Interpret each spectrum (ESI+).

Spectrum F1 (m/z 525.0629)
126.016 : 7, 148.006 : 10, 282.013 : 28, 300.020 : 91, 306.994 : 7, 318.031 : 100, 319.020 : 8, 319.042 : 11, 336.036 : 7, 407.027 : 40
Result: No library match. Ranked ion formulas (unconfirmed): C21H21N2O10S2+ (score 0.09, explains 100%). tR 1.0 min.

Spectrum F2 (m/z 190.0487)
116.048 : 14 [C8H6N+ loss of C2H2O3], 117.056 : 1, 134.061 : 3, 144.043 : 13 [C9H6NO+ loss of CH2O2], 145.047 : 2, 162.054 : 100 [C9H8NO2+ loss of CO], 163.056 : 8, 164.063 : 1, 190.049 : 2 [C10H8NO3+ (precursor)]
Result: [M+H]+ of C10H7NO3, probably Kynurenic acid, O=C(O)c1cc(=O)c2ccccc2[nH]1. Likely class: Quinolines and derivatives. (p = 0.80). tR 1.4 min.
Candidates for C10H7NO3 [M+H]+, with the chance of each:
  Kynurenic acid, O=C(O)c1cc(=O)c2ccccc2[nH]1 0.80
  8-hydroxy-2-quinolinecarboxylic acid, O=C(O)c1ccc2cccc(O)c2n1 0.05
  none of these 0.15

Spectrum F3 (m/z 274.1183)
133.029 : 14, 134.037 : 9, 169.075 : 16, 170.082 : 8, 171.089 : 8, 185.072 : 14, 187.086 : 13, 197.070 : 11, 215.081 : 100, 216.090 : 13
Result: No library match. Ranked ion formulas (unconfirmed): C14H16N3O3+ (score 0.76, explains 73%). The first would be C14H15N3O3 as [M+H]+. If C14H16N3O3+: main product ions: 215.081 C12H11N2O2+, 197.070 C12H9N2O+, 187.086 C11H11N2O+, 170.082 C8H12NO3+, 169.075 C11H9N2+, 133.029 C8H5O2+. tR 2.2 min.

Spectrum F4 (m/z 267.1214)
119.085 : 22 [C9H11+], 143.086 : 35 [C11H11+], 157.097 : 31, 161.096 : 100 [C11H13O+], 175.112 : 50 [C12H15O+ loss of C2H4O4], 185.099 : 23, 189.081 : 35, 203.108 : 66 [C13H15O2+ loss of CH2O2 + H2O], 207.102 : 91 [C12H15O3+ loss of C2H4O2], 221.117 : 34 [C13H17O3+ loss of CH2O2]
Result: C14H19O5+; most likely C14H18O5 as [M+H]+. No structure assigned. (p = 0.79). tR 2.3 min.

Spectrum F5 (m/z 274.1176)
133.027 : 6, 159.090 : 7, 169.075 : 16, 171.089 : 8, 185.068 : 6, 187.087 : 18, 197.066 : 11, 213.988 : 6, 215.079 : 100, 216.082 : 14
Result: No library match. Ranked ion formulas (unconfirmed): C14H16N3O3+ (score 0.70, explains 66%). The first would be C14H15N3O3 as [M+H]+. If C14H16N3O3+: main product ions: 215.079 C12H11N2O2+, 187.087 C11H11N2O+, 169.075 C11H9N2+, 159.090 C10H11N2+, 133.027 C8H5O2+. tR 2.3 min.

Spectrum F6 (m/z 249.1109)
128.059 : 30, 129.067 : 34, 142.078 : 35, 143.084 : 100 [C11H11+], 145.098 : 39, 157.099 : 41, 161.096 : 32 [C11H13O+ loss of C3H4O3], 175.111 : 82 [C12H15O+ loss of C2H2O3], 189.091 : 43 [C12H13O2+ loss of C2H4O2], 203.107 : 57 [C13H15O2+ loss of CH2O2]
Result: C14H17O4+; most likely C14H16O4 as [M+H]+. No structure assigned. (p = 0.83). tR 2.5 min.

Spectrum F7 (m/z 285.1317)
143.084 : 35 [C11H11+], 145.100 : 26 [C11H13+], 157.100 : 31 [C12H13+], 161.094 : 21 [C11H13O+], 175.110 : 91 [C12H15O+], 185.095 : 25 [C13H13O+], 189.089 : 75 [C12H13O2+ loss of C2H8O4], 203.105 : 100 [C13H15O2+ loss of CH6O4], 207.101 : 42 [C12H15O3+ loss of C2H6O3], 221.116 : 83 [C13H17O3+ loss of CH2O2 + H2O]
Result: C14H21O6+; most likely C14H20O6 as [M+H]+. No structure assigned. (p = 0.84). tR 2.5 min.

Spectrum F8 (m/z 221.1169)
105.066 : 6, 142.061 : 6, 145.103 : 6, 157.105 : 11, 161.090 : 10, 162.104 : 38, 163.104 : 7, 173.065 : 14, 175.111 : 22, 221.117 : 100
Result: The ion is C13H17O3+. tR 2.6 min.

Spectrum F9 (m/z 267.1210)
142.076 : 22, 143.084 : 67, 145.099 : 37, 157.099 : 52, 161.095 : 25 [C11H13O+], 175.110 : 91, 185.094 : 30, 189.090 : 100 [C12H13O2+ loss of C2H6O3], 203.105 : 100 [C13H15O2+ loss of CH2O2 + H2O], 221.117 : 60 [C13H17O3+ loss of CH2O2]
Result: Ion formula probably C14H19O5+. Another ion of the same compound would help confirm this. (p = 0.75). tR 2.6 min.

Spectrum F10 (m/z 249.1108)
128.060 : 26, 142.076 : 34, 143.084 : 100, 145.098 : 25, 147.116 : 24 [C11H15+], 157.100 : 49 [C12H13+ loss of C2H4O4], 161.093 : 23, 175.110 : 87 [C12H15O+ loss of C2H2O3], 189.089 : 56 [C12H13O2+ loss of C2H4O2], 203.106 : 57 [C13H15O2+ loss of CH2O2]
Result: C14H17O4+; most likely C14H16O4 as [M+H]+. No structure assigned. (p = 0.84). tR 2.6 min.

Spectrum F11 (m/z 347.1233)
208.058 : 31 [C10H10NO4+], 223.087 : 20 [C14H11N2O+], 226.086 : 29 [C14H12NO2+], 227.086 : 26, 228.098 : 20, 241.098 : 66 [C14H13N2O2+], 255.119 : 27, 269.094 : 100 [C15H13N2O3+ loss of C2H6O3], 287.094 : 42, 301.121 : 17
Result: Ion formula probably C17H19N2O6+. (p = 0.68). tR 2.7 min.
Candidates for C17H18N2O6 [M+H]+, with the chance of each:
  Nifedipine, COC(=O)C1=C(C)NC(C)=C(C(=O)OC)C1c1ccccc1[N+](=O)[O-] 0.26
  none of these 0.74

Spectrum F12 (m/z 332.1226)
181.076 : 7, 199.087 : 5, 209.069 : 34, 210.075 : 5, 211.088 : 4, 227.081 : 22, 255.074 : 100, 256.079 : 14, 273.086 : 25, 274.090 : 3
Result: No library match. Ranked ion formulas (unconfirmed): C16H18N3O5+ (score 0.56, explains 87%). The first would be C16H17N3O5 as [M+H]+. If C16H18N3O5+: main product ions: 273.086 C14H13N2O4+, 255.074 C14H11N2O3+, 227.081 C13H11N2O2+, 209.069 C13H9N2O+, 199.087 C12H11N2O+, 181.076 C12H9N2+. tR 2.8 min.

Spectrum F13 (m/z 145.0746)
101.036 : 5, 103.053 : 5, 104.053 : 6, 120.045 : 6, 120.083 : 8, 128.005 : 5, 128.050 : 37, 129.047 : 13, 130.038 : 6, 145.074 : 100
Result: Ion formula probably C9H9N2+. tR 2.9 min.

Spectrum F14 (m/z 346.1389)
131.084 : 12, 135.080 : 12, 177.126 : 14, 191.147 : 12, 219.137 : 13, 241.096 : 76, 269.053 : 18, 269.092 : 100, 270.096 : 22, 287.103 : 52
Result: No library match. No formula scored well. tR 3.0 min.

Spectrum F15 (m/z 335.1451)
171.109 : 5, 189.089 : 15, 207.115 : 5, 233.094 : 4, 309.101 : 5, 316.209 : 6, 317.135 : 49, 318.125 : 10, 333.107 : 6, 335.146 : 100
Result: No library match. No formula scored well. Losses from the precursor: H2O to 317.135, C6H10O4 to 189.089. tR 3.1 min.

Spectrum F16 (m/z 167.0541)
99.082 : 7, 107.047 : 26, 115.003 : 11 [C4H3O4+ loss of CH8O2], 133.009 : 31, 134.013 : 17, 149.044 : 17 [C5H9O5+ loss of H2O], 151.024 : 100 [C4H7O6+ loss of CH4], 152.026 : 22, 153.017 : 14, 167.057 : 33
Result: Ion formula probably C5H11O6+. This scan alone may not settle the call. (p = 0.84). tR 3.1 min.
Candidates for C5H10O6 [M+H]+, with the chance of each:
  Xylonic acid, O=C(O)C(O)C(O)C(O)CO 0.25
  Xylan,Birch, OC1OC(O)C(O)C(O)C1O 0.03
  none of these 0.72

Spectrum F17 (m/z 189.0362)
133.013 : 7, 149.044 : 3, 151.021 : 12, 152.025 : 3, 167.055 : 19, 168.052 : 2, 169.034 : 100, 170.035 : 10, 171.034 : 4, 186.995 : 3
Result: Ion formula probably C5H10NaO6+. Another ion of the same compound would help confirm this. Some main peaks are unassigned, so the spectrum may be mixed. tR 3.1 min.

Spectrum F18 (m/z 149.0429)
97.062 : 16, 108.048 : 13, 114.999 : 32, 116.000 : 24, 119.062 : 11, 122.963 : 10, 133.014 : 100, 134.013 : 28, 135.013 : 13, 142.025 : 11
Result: Ion formula probably C4H6N4NaO+. This scan alone may not settle the call. Some main peaks are unassigned, so the spectrum may be mixed. tR 3.2 min.

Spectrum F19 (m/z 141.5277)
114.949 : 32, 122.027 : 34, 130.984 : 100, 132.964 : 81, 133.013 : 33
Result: Likely inorganic or metal-containing ion. This scan alone may not settle the call. (p = 0.62). tR 3.2 min.

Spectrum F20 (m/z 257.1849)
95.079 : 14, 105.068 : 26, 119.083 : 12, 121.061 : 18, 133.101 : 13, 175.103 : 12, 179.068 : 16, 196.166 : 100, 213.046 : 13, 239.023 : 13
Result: The ion is C13H25N2O3+. This scan alone may not settle the call. Some main peaks are unassigned, so the spectrum may be mixed. tR 3.6 min.

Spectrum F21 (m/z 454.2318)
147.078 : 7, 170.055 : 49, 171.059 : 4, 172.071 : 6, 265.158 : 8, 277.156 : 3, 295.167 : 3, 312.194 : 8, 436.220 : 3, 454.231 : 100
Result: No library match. No formula scored well. By mass alone: 170.055 C6H8N3O3+. tR 3.6 min.

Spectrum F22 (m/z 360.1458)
135.079 : 90 [C9H11O+], 149.093 : 23, 171.119 : 29 [C10H19S+], 175.077 : 19 [C8H15O2S+], 175.111 : 100 [C12H15O+], 189.126 : 90 [C13H17O+], 193.120 : 34, 217.121 : 60 [C14H17O2+], 342.136 : 32 [C16H24NO5S+ loss of H2O], 344.975 : 46
Result: C16H26NO6S+; most likely C16H25NO6S as [M+H]+. No structure assigned. (p = 0.79). tR 3.8 min.

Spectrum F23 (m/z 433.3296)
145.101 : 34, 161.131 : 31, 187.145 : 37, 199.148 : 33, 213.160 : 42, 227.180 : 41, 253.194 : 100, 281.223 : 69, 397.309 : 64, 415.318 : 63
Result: C27H45O4+; most likely C27H48O6 as [M+H-2H2O]+. No structure assigned. Some main peaks are unassigned, so the spectrum may be mixed. tR 4.0 min.

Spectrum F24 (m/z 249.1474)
105.068 : 100 [C8H9+], 119.085 : 45 [C9H11+], 129.068 : 53, 133.065 : 51 [C9H9O+], 135.078 : 61, 143.086 : 53 [C11H11+], 147.079 : 76 [C10H11O+], 171.115 : 56 [C13H15+ loss of C2H6O3], 185.129 : 45, 195.118 : 31 [C15H15+ loss of 3 H2O]
Result: C15H21O3+; most likely C15H20O3 as [M+H]+. No structure assigned. (p = 0.70). tR 4.8 min.

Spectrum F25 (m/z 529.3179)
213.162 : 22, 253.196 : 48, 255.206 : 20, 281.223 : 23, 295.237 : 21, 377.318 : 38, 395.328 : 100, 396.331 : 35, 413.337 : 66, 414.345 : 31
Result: Ion formula probably C28H49O7S+. This scan alone may not settle the call. Some main peaks are unassigned, so the spectrum may be mixed. tR 5.1 min.

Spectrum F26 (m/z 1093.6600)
395.329 : 47 [C28H43O+], 413.340 : 100, 414.345 : 34, 415.313 : 37, 431.354 : 43, 433.326 : 46, 451.340 : 20, 493.300 : 69, 511.308 : 95, 512.311 : 26
Result: Ion formula probably C56H101O16S2+. Another ion of the same compound would help confirm this. (p = 0.89). tR 5.2 min.

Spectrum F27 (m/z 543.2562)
199.018 : 27, 199.145 : 14, 217.032 : 40, 349.213 : 23, 367.223 : 100 [C22H32NaO3+], 368.229 : 27, 441.332 : 15, 442.334 : 29, 443.355 : 15, 543.258 : 13 [C28H40NaO9+ (precursor)]
Result: Ion formula probably C28H40NaO9+. (p = 0.59). tR 5.3 min.

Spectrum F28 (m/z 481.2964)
145.100 : 69 [C11H13+], 147.115 : 75 [C11H15+], 159.115 : 78 [C12H15+], 173.132 : 58 [C13H17+], 199.147 : 63 [C15H19+], 213.164 : 66 [C16H21+], 215.176 : 51, 257.224 : 53 [C19H29+], 365.317 : 97, 383.331 : 100 [C27H43O+ loss of H2O4S]
Result: C27H45O5S+; most likely C27H48O7S as [M+H-2H2O]+. No structure assigned. Likely class: Steroids and steroid derivatives. (p = 0.80). tR 5.3 min.

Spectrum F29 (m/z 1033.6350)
365.318 : 47 [C27H41+], 366.320 : 13, 383.328 : 100 [C27H43O+], 384.332 : 31, 401.340 : 33 [C27H45O2+], 402.343 : 10, 463.286 : 45, 464.291 : 15, 481.297 : 71, 482.301 : 22
Result: Ion formula probably C54H97O14S2+. (p = 0.57). tR 5.4 min.

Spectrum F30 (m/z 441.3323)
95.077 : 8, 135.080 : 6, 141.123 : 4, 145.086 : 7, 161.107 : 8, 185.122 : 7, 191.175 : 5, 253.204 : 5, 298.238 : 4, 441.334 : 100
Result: Ion formula probably C27H46NaO3+. This scan alone may not settle the call. tR 5.4 min.

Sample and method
Source given for the study: animalia
MS platform: maXis
Preparation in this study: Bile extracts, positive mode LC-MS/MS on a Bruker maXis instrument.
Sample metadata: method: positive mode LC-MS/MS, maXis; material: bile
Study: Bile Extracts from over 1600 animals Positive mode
Tags: Bile Acids, Animals, Bile Salts
